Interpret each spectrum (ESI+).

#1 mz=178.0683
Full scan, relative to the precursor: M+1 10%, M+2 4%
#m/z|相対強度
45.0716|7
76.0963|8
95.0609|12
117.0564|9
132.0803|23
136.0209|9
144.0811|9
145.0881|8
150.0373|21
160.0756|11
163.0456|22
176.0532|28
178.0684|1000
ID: The ion is C10H12NS+. (p = 0.98). tR 1.6 min. CE 50.
Annotated peaks: m/z 178.0684 precursor | m/z 163.0456 C9H9NS+• | m/z 150.0373 C8H8NS+ (loss of C2H4) | m/z 145.0881 C10H11N+• | m/z 144.0811 C10H10N+ (loss of H2S) | m/z 136.0209 C7H6NS+ (loss of C3H6) | m/z 132.0803 C9H10N+ (loss of CH2S) | m/z 117.0564 C8H7N+•

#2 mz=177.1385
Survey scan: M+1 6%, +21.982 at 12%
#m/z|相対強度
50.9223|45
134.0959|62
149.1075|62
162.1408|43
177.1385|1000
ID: C11H17N2+; most likely C11H16N2 as [M+H]+. No structure assigned. (p = 0.82). tR 1.6 min. CE 50.
Annotated peaks: m/z 177.1385 precursor | m/z 149.1075 C9H13N2+ (loss of C2H4) | m/z 134.0959 C9H12N+ (loss of C2H5N)
Structure candidates for C11H16N2 [M+H]+, most likely first: 1-(3-Methylphenyl)piperazine, Cc1cccc(N2CCNCC2)c1, p=0.28 | 1-(4-ethylphenyl)pyrazolidine, CCc1ccc(N2CCCN2)cc1, p=0.05 | other, p=0.67

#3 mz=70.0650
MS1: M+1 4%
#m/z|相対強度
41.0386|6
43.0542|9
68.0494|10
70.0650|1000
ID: The ion is C4H8N+. (p = 0.99). tR 1.6 min. CE 50.
Annotated peaks: m/z 70.0650 precursor | m/z 43.0542 C3H7+ (loss of HCN) | m/z 41.0386 C3H5+ (loss of CH3N)

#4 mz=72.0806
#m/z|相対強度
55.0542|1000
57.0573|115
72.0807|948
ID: Best ion formula, uncertain: C4H10N+. May be an in-source fragment. (p = 0.87). tR 1.6 min. CE 50.
Annotated peaks: m/z 72.0807 precursor | m/z 55.0542 C4H7+ (loss of NH3)

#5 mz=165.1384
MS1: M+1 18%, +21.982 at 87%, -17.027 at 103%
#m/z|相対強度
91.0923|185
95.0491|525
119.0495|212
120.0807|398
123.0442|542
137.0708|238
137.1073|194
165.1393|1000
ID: Best ion formula, uncertain: C10H17N2+. tR 1.6 min. CE 50.

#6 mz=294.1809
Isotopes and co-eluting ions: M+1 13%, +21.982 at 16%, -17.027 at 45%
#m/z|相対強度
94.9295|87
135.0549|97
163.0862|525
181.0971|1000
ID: C15H24N3O3+; most likely C15H23N3O3 as [M+H]+. No structure assigned. Likely class: Carboxylic acids and derivatives. (p = 0.86). tR 1.6 min. CE 50.
Annotated peaks: m/z 181.0971 C9H13N2O2+ | m/z 163.0862 C9H11N2O+ | m/z 135.0549 C7H7N2O+

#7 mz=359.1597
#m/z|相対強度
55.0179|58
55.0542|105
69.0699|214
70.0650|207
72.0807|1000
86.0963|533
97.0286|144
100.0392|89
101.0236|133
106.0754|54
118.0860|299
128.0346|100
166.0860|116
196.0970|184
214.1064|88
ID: C19H23N2O5+; most likely C19H22N2O5 as [M+H]+. No structure assigned. Likely class: Carboxylic acids and derivatives. A better scan would help confirm this. (p = 0.89) The spectrum may be mixed. tR 1.6 min. CE 50.
Annotated peaks: m/z 214.1064 C10H16NO4+ | m/z 196.0970 C10H14NO3+ | m/z 166.0860 C9H12NO2+ | m/z 128.0346 C5H6NO3+ | m/z 118.0860 C5H12NO2+ | m/z 101.0236 C4H5O3+ | m/z 100.0392 C4H6NO2+ | m/z 97.0286 C5H5O2+ | m/z 86.0963 C5H12N+ | m/z 72.0807 C4H10N+ | m/z 70.0650 C4H8N+ | m/z 69.0699 C5H9+ | m/z 55.0542 C4H7+ | m/z 55.0179 C3H3O+

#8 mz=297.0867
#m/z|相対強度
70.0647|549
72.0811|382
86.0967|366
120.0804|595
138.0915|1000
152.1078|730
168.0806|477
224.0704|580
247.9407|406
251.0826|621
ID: C16H13N2O4+; most likely C16H12N2O4 as [M+H]+. No structure assigned. The spectrum may be mixed. tR 1.6 min. CE 50.

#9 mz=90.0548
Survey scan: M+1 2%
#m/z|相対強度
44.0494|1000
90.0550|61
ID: C3H8NO2+; most likely C3H7NO2 as [M+H]+. No structure assigned. A better scan would help confirm this. (p = 0.71). tR 1.6 min. CE 50.
Annotated peaks: m/z 90.0550 precursor | m/z 44.0494 C2H6N+ (loss of CH2O2)
Structure candidates for C3H7NO2 [M+H]+, most likely first: Alanine, CC(N)C(=O)O, p=0.30 | other, p=0.70

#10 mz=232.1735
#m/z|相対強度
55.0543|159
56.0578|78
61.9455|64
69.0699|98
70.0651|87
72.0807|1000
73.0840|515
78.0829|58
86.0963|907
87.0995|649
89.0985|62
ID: Tentatively ValylIsoleucine, CCC(C)C(NC(=O)C(N)C(C)C)C(=O)O or a related isomer (C11H22N2O3, [M+H]+). Likely class: Carboxylic acids and derivatives. The selected precursor is its M+1 isotope peak. (p = 0.51). tR 1.6 min. CE 50.

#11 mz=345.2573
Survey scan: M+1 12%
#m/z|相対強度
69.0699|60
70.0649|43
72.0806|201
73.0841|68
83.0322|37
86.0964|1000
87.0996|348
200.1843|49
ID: Tentatively Leu-Ile-Val, CCC(C)C(NC(=O)C(N)CC(C)C)C(=O)NC(C(=O)O)C(C)C or a related isomer (C17H33N3O4, [M+H]+). The selected precursor is its M+1 isotope peak. (p = 0.51). tR 1.6 min. CE 50.

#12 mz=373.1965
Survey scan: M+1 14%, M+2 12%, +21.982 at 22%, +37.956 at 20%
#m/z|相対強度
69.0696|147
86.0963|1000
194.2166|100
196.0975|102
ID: Best ion formula, uncertain: C17H29N2O7+. (p = 0.52). tR 1.6 min. CE 50.
Annotated peaks: m/z 196.0975 C10H14NO3+ | m/z 86.0963 C5H12N+ | m/z 69.0696 C5H9+

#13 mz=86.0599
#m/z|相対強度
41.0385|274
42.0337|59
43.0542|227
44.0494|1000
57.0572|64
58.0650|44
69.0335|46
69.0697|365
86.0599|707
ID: C4H8NO+; most likely C4H7NO as [M+H]+. No structure assigned. (p = 0.90) The spectrum may be mixed. tR 1.6 min. CE 50.
Annotated peaks: m/z 86.0599 precursor | m/z 69.0335 C4H5O+ (loss of NH3) | m/z 58.0650 C3H8N+ (loss of CO) | m/z 44.0494 C2H6N+ (loss of C2H2O) | m/z 43.0542 C3H7+ (loss of HNCO) | m/z 42.0337 C2H4N+ (loss of C2H4O) | m/z 41.0385 C3H5+ (loss of CH3NO)
Structure candidates for C4H7NO [M+H]+, most likely first: pyrrolidin-3-one, O=C1CCNC1, p=0.10 | 2-methylazetidin-3-one, CC1NCC1=O, p=0.03 | other, p=0.87

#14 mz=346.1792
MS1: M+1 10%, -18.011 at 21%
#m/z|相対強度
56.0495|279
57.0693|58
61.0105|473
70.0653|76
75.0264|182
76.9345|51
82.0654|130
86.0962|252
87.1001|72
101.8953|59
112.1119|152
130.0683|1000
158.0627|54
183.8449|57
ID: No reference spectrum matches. Candidate ion formulas, none certain: C15H28N3O4S+, score 0.76. Top candidate: [M+H]+ of C15H27N3O4S. Under C15H28N3O4S+: assigned ions: 158.0627 C7H12NOS+, 130.0683 C6H12NS+, 112.1119 C7H14N+, 86.0962 C5H12N+, 82.0654 C5H8N+, 75.0264 C3H7S+, 70.0653 C4H8N+, 61.0105 C2H5S+, 57.0693 C4H9+, 56.0495 C3H6N+. tR 1.6 min. CE 50.

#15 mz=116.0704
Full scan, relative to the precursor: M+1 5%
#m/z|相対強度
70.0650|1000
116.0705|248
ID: C5H10NO2+; most likely C5H9NO2 as [M+H]+. No structure assigned. Likely class: Carboxylic acids and derivatives. A better scan would help confirm this. (p = 0.78). tR 1.6 min. CE 50.
Annotated peaks: m/z 116.0705 precursor | m/z 70.0650 C4H8N+ (loss of CH2O2)
Structure candidates for C5H9NO2 [M+H]+, most likely first: Proline, O=C(O)C1CCCN1, p=0.33 | other, p=0.67

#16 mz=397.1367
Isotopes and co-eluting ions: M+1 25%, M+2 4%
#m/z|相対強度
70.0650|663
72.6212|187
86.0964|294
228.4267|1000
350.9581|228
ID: The ion is C16H26KN2O7+. This ion alone may not settle the call. Much of the strong signal is not assigned to this ion. tR 1.6 min. CE 50.

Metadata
Organism: Escherichia coli
Mass spectrometer: Thermo Orbitrap Exploris 240
This injection: strain: clinical isolate; material: culture supernatant; time: 0 h; dose: 4x MIC
Project: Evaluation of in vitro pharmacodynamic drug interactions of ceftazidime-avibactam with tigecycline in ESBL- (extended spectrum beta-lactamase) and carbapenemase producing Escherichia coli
